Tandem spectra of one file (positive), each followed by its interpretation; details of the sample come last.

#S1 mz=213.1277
{53.0212, 53} {88.0761, 82} {171.0804, 172}(C12H11O+ (C3H6 lost)) {213.1278, 999}(precursor)
Call: Ion formula probably C15H17O+. Elutes at 6.2 min.

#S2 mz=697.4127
{82.9884, 50} {84.9919, 51}(C3HO3+) {111.0418, 91}(C4H8NaO2+) {155.0675, 76}(C6H12NaO3+) {247.8255, 64} {470.1904, 77} {639.4122, 160}(C35H59O10+ (H3NaO2 lost)) {697.4140, 999}(precursor)
Call: [M+Na]+ of C35H62O12; a weak lead is CCCCCCCCCc1ccc(OCCOCCOCCOCCOCCOCCOCCOCCOCCOCC(=O)O)cc1 or something close to it. Another ion of the same compound would help confirm this. Elutes at 6.8 min.

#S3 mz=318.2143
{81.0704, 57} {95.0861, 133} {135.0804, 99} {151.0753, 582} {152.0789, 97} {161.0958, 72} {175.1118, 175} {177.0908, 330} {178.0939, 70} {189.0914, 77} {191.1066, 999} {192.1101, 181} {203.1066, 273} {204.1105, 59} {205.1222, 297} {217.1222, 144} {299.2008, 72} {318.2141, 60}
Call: Ion formula probably C20H29O3+. The selected precursor is its M+1 isotope peak. Elutes at 5.9 min.

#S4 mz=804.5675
{59.0499, 999}(C3H7O+) {70.0938, 48} {84.0067, 43} {103.0759, 93}(C5H11O2+) {117.0917, 102}(C6H13O2+) {131.0704, 733}(C6H11O3+) {141.1097, 55} {461.5469, 65}
Call: Ion formula probably C39H82NO15+. Elutes at 6.2 min.
Ranked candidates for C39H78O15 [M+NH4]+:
- CC(O)COC(C)COC(C)COC(C)COC(C)COC(C)COC(C)COC(C)COC(C)COC(C)COC(C)COC(C)COC(C)C(=O)O (in silico) 0.11
- CC(O)COC(C)COC(C)COC(C)COC(C)COC(C)COC(C)COC(C)COC(C)COC(C)COC(C)COC(C)COCCC(=O)O 0.06
- something else 0.83

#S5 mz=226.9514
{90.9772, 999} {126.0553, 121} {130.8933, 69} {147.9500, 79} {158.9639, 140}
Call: Likely inorganic or metal-containing ion. Elutes at 7.4 min.

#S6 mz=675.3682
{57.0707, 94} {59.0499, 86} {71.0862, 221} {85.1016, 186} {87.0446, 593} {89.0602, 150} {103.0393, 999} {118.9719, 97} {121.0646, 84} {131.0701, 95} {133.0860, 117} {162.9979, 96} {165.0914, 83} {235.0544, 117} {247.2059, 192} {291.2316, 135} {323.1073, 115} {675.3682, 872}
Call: Fragments with one fitting formula: 133.0860 C6H13O3+, 131.0701 C6H11O3+, 103.0393 C4H7O3+, 89.0602 C4H9O2+, 87.0446 C4H7O2+, 85.1016 C6H13+, 71.0862 C5H11+. Elutes at 6.9 min.

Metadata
Source: Rattus norvegicus
Instrument: Q Exactive
Study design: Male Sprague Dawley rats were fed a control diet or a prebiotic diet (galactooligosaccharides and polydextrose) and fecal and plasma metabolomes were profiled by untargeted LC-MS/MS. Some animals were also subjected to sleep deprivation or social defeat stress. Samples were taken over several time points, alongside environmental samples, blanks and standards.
This injection: latitude and longitude as deposited: 42.06 N, 87.67 W; extract: methanol-water methanol-water (1:1); method: C18 reverse phase, positive mode, Q Exactive; time: time point 3; strain: Sprague Dawley; sleep: ad libitum; treatment: control diet; material: feces
Title: ONR Primary - Stool and Plasma
Accession: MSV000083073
